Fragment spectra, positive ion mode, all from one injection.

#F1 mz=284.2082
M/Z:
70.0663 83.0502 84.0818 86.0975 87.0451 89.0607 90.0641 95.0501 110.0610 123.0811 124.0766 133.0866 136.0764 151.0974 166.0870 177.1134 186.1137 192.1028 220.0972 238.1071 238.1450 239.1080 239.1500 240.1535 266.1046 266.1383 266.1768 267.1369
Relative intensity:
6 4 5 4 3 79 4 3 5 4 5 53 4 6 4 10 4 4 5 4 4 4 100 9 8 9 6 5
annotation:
- - - - - [C4H9O2+ (loss of C8H21NO4)] - - - - - - - [C6H15O4+ (loss of C6H15NO2)] - - - - - - - - [C10H23O6+ (loss of C2H7N)] - - - - -
Annotation?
Tentatively 3,6,9,12,15-Pentaoxaheptadecan-1-ol, CCOCCOCCOCCOCCOCCO (C12H26O6, [M+NH4]+). Likely class: Organooxygen compounds. RT = 3.0 min.
Candidates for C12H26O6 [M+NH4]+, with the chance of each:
  3,6,9,12,15-Pentaoxaheptadecan-1-ol, CCOCCOCCOCCOCCOCCO: 51%
  something else: 49%

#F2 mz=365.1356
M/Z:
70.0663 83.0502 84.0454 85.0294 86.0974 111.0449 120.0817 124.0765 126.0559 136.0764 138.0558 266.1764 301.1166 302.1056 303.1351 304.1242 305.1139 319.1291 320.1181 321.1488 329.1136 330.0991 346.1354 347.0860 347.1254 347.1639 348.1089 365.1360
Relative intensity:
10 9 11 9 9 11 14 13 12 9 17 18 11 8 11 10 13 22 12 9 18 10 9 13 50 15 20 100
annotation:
[C4H8N+] [C5H7O+] [C4H6NO+] [C4H5O2+] [C5H12N+] [C6H7O2+] [C8H10N+] [C7H10NO+] [C6H8NO2+] [C8H10NO+] [C7H8NO2+] - [C13H19NO7+•] [C16H16NO5+ (loss of CH5NO2)] [C16H19N2O4+ (loss of CH2O3)] - [C15H17N2O5+ (loss of C2H4O2)] [C16H19N2O5+ (loss of CH2O2)] - - [C17H17N2O5+ (loss of 2 H2O)] [C17H16NO6+ (loss of H2O + NH3)] - - [C17H19N2O6+ (loss of H2O)] - [C17H18NO7+ (loss of NH3)] [precursor]
Best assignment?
Best ion formula, uncertain: C17H21N2O7+. RT = 3.0 min

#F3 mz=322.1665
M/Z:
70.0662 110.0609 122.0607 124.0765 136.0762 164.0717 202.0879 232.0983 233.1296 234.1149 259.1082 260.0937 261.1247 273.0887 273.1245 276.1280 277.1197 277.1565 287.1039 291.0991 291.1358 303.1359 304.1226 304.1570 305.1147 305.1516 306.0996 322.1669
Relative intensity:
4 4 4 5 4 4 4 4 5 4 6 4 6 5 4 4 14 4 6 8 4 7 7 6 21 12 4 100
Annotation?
Best ion formula, uncertain: C17H24NO5+. This scan alone may not settle the call. RT = 3.1 min

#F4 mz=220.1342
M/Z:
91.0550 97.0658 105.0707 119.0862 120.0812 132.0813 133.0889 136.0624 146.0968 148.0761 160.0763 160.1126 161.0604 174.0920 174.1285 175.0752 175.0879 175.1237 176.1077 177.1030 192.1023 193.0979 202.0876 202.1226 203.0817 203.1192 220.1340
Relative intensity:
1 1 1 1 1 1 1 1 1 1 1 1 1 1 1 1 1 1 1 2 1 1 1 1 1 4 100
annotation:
[C7H7+ (loss of C6H11NO2)] [C6H9O+ (loss of C7H9NO)] [C8H9+ (loss of C5H9NO2)] [C9H11+ (loss of C4H7NO2)] [C8H10N+ (loss of C5H8O2)] [C9H10N+ (loss of C4H8O2)] - - [C10H12N+ (loss of C3H6O2)] [C9H10NO+ (loss of C4H8O)] [C10H10NO+ (loss of C3H8O)] [C11H14N+ (loss of C2H4O2)] [C10H9O2+ (loss of C3H9N)] [C11H12NO+ (loss of C2H6O)] [C12H16N+ (loss of CH2O2)] - - - [C11H14NO+ (loss of C2H4O)] - [C11H14NO2+ (loss of C2H4)] - - [C13H16NO+ (loss of H2O)] - - [precursor]
What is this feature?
Ion C13H18NO2+, likely [M+H]+ of C13H17NO2; structure open. RT = 3.1 min

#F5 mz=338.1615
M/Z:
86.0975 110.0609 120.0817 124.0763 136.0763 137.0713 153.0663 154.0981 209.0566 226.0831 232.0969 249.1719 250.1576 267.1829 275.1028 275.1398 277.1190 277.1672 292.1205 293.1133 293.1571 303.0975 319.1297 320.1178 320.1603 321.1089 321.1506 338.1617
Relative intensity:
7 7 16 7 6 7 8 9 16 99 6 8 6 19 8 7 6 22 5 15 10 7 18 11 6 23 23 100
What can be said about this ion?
Best ion formula, uncertain: C17H24NO6+. The call may need more than this one scan. RT = 3.0 min

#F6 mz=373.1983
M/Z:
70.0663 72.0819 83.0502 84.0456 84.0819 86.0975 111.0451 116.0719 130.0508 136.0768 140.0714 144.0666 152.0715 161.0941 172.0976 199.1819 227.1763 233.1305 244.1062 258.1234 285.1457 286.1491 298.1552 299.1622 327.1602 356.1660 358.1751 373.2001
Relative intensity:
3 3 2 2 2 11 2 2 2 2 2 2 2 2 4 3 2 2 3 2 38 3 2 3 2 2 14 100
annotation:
[C4H8N+] [C4H10N+] [C5H7O+] [C4H6NO+] [C5H10N+] [C5H12N+] [C6H7O2+] [C5H10NO2+] [C5H8NO3+] [C8H10NO+] [C7H10NO2+] [C6H10NO3+] [C8H10NO2+] - [C8H14NO3+] [C11H23N2O+ (loss of C6H6O6)] [C12H23N2O2+ (loss of C5H6O5)] - - - [C13H21N2O5+ (loss of C4H8O2)] - - [C14H23N2O5+ (loss of C3H6O2)] - - [C16H26N2O7+•] [precursor]
What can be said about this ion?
Best ion formula, uncertain: C17H29N2O7+. This scan alone may not settle the call. RT = 3.0 min

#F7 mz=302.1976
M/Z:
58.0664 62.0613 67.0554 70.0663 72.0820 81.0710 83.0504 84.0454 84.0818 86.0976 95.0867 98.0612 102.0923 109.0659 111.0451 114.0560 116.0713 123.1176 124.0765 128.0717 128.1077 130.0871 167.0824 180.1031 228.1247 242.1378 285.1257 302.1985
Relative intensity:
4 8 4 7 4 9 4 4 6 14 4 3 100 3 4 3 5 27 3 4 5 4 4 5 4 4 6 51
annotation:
- [C2H8NO+] - [C4H8N+] - [C6H9+] [C5H7O+] [C4H6NO+] [C5H10N+] [C5H12N+] - - [C5H12NO+] - - - [C5H10NO2+ (loss of C10H18O3)] [C9H15+ (loss of C6H13NO5)] - [C6H10NO2+ (loss of C9H18O3)] [C7H14NO+ (loss of C8H14O4)] - - - [C11H18NO4+ (loss of C4H10O)] - - [precursor]
What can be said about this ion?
Tentatively CC1(C)CC(OC(=O)CCC(=O)O)CC(C)(C)N1CCO (C15H27NO5, [M+H]+). This scan alone may not settle the call. RT = 3.1 min.
Candidates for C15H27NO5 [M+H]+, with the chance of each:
  CC1(C)CC(OC(=O)CCC(=O)O)CC(C)(C)N1CCO: 57%
  CC1(C)CC(O)CC(C)(C)N1CCOC(=O)CCC(=O)O: 4%
  CCON1C(C)(C)CC(OC(=O)CCC(=O)O)CC1(C)C: 3%
  CC(O)N1C(C)(C)CC(OC(=O)CCC(=O)O)CC1(C)C: 3%
  something else: 33%

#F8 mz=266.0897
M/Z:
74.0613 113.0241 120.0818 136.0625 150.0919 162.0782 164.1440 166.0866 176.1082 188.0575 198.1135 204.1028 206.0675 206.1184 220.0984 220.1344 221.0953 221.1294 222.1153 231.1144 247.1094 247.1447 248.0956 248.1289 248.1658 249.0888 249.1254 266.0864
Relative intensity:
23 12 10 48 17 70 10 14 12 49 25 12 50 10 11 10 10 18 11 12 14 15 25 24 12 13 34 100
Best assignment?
The ion is C10H12N5O4+. This scan alone may not settle the call. RT = 3.0 min

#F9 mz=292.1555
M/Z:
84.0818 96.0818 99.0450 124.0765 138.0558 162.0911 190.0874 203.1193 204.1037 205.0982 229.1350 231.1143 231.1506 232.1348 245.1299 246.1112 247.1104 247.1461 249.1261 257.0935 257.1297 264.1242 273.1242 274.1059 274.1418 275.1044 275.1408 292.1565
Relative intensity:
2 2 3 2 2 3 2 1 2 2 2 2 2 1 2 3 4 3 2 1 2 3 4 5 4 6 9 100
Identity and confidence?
Best ion formula, uncertain: C16H22NO4+. RT = 3.0 min

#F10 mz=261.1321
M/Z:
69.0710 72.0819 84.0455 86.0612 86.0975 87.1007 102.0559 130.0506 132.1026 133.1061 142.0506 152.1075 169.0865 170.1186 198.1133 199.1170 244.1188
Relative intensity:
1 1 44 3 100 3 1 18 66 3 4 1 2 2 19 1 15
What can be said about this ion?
Fragments with one fitting formula: 86.0975 C5H12N+, 84.0455 C4H6NO+. RT = 3.0 min

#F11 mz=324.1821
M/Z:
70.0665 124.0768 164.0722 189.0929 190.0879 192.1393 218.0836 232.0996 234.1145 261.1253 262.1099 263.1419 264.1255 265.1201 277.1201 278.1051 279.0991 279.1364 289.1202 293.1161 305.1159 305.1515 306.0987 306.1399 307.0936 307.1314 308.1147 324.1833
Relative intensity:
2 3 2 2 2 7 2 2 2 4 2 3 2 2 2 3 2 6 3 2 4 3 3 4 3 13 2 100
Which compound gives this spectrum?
Best ion formula, uncertain: C17H26NO5+. This ion alone may not settle the call. RT = 3.1 min

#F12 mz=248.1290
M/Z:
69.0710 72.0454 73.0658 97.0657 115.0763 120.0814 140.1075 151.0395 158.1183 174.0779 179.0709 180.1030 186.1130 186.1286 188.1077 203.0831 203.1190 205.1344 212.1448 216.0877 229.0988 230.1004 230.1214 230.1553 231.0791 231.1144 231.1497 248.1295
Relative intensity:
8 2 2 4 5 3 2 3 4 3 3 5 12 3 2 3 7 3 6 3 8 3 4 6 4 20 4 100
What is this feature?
Best ion formula, uncertain: C14H18NO3+. RT = 2.9 min

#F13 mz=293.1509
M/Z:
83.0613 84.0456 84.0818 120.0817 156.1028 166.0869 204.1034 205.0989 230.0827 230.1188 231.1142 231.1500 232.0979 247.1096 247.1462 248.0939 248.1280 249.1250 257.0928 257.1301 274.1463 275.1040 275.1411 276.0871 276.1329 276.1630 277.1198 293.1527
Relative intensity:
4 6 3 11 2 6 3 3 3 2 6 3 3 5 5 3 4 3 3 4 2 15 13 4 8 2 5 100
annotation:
[C4H7N2+] [C4H6NO+] [C5H10N+] [C8H10N+ (loss of C7H11NO4)] [C8H14NO2+ (loss of C7H7NO2)] [C9H12NO2+ (loss of C6H9NO2)] [C12H14NO2+ (loss of C3H7NO2)] [C11H13N2O2+ (loss of C4H8O2)] [C13H12NO3+ (loss of C2H9NO)] [C14H16NO2+ (loss of CH5NO2)] [C13H15N2O2+ (loss of C2H6O2)] [C14H19N2O+ (loss of CH2O3)] [C13H14NO3+ (loss of C2H7NO)] [C13H15N2O3+ (loss of C2H6O)] [C14H19N2O2+ (loss of CH2O2)] [C13H14NO4+ (loss of C2H7N)] - [C13H17N2O3+ (loss of C2H4O)] - [C15H17N2O2+ (loss of 2 H2O)] - - [C15H19N2O3+ (loss of H2O)] - - - [C14H17N2O4+ (loss of CH4)] [precursor]
What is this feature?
Best ion formula, uncertain: C15H21N2O4+. RT = 3.0 min

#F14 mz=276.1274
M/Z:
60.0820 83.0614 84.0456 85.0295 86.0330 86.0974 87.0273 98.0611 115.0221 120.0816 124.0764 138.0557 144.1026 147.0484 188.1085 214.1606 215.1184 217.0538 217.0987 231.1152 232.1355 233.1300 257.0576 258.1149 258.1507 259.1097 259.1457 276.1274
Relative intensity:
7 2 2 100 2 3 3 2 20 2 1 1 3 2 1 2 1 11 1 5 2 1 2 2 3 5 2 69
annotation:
[C3H10N+] - - [C4H5O2+ (loss of C8H17NO2S)] - - - - [C5H7OS+ (loss of C7H15NO3)] - - - - - - - - [C9H13O4S+ (loss of C3H9N)] - - - - - - - - - [precursor]
What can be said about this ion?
Best ion formula, uncertain: C12H22NO4S+. RT = 3.0 min

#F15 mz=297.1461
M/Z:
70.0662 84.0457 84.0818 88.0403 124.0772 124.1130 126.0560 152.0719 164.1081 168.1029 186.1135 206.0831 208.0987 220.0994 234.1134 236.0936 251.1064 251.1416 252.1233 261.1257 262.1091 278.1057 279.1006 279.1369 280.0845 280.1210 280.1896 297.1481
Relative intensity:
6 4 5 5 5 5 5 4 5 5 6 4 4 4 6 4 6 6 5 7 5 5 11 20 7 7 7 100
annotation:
[C4H8N+] [C4H6NO+] [C5H10N+] [C3H6NO2+] [C7H10NO+ (loss of C7H11NO4)] [C8H14N+ (loss of C6H7NO5)] [C6H8NO2+ (loss of C8H13NO3)] [C8H10NO2+ (loss of C6H11NO3)] [C10H14NO+ (loss of C4H7NO4)] [C9H14NO2+ (loss of C5H7NO3)] [C9H16NO3+ (loss of C5H5NO2)] [C11H12NO3+ (loss of C3H9NO2)] [C11H14NO3+ (loss of C3H7NO2)] [C12H14NO3+ (loss of C2H7NO2)] [C13H16NO3+ (loss of CH5NO2)] [C12H14NO4+ (loss of C2H7NO)] - [C13H19N2O3+ (loss of CH2O2)] [C13H18NO4+ (loss of CH3NO)] [C14H17N2O3+ (loss of 2 H2O)] [C14H16NO4+ (loss of H2O + NH3)] - - [C14H19N2O4+ (loss of H2O)] - [C14H18NO5+ (loss of NH3)] - [precursor]
Annotation?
Best ion formula, uncertain: C14H21N2O5+. This scan alone may not settle the call. RT = 2.9 min

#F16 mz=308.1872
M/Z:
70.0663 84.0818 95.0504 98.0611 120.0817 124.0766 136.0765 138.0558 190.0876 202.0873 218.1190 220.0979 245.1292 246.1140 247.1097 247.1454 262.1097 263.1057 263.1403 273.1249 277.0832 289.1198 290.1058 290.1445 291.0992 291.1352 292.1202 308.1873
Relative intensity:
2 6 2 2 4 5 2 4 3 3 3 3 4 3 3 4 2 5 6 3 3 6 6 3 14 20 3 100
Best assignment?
Best ion formula, uncertain: C17H26NO4+. This scan alone may not settle the call. RT = 2.9 min

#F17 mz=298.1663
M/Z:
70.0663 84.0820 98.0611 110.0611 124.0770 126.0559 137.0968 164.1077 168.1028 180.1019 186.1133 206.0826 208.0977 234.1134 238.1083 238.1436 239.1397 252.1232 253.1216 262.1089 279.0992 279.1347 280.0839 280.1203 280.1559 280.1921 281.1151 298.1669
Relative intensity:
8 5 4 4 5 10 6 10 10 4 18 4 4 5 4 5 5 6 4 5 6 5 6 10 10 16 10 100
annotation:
[C4H8N+] [C5H10N+] [C5H8NO+] [C6H8NO+ (loss of C9H16O4)] [C7H10NO+ (loss of C8H14O4)] [C6H8NO2+ (loss of C9H16O3)] [C9H13O+ (loss of C6H11NO4)] [C10H14NO+ (loss of C5H10O4)] [C9H14NO2+ (loss of C6H10O3)] [C10H14NO2+ (loss of C5H10O3)] [C9H16NO3+ (loss of C6H8O2)] - [C11H14NO3+ (loss of C4H10O2)] [C13H16NO3+ (loss of C2H8O2)] [C12H16NO4+ (loss of C3H8O)] - - [C13H18NO4+ (loss of C2H6O)] - - - - - - [C15H22NO4+ (loss of H2O)] - - [precursor]
Identity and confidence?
Best ion formula, uncertain: C15H24NO5+. RT = 2.9 min

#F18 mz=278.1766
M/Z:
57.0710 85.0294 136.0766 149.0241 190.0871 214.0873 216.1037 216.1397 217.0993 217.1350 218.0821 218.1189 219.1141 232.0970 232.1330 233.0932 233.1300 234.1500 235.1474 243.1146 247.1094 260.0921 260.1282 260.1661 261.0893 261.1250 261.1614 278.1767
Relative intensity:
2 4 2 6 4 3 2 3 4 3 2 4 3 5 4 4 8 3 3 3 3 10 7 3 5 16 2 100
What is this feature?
Best ion formula, uncertain: C16H24NO3+. RT = 3.0 min

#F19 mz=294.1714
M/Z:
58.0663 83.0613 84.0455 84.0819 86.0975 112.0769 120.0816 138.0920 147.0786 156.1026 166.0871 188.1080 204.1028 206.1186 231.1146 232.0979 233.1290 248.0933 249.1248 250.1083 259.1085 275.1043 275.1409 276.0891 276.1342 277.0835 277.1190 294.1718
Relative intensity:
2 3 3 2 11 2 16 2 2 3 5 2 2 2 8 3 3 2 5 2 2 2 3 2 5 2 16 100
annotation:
[C3H8N+] - [C4H6NO+] [C5H10N+] [C5H12N+] [C6H10NO+ (loss of C10H14O3)] [C8H10N+ (loss of C8H14O4)] [C8H12NO+ (loss of C8H12O3)] - [C8H14NO2+ (loss of C8H10O2)] [C9H12NO2+ (loss of C7H12O2)] [C12H14NO+ (loss of C4H10O3)] [C12H14NO2+ (loss of C4H10O2)] [C12H16NO2+ (loss of C4H8O2)] - [C13H14NO3+ (loss of C3H10O)] - - - [C13H16NO4+ (loss of C3H8)] - - - - - - - [precursor]
Annotation?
Best ion formula, uncertain: C16H24NO4+. RT = 3.0 min

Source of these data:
Source given for the study: environmental samples
Method: laboratory 12
Material: algae extract 45% in marine DOM
Extract: PPL solid-phase extraction
Data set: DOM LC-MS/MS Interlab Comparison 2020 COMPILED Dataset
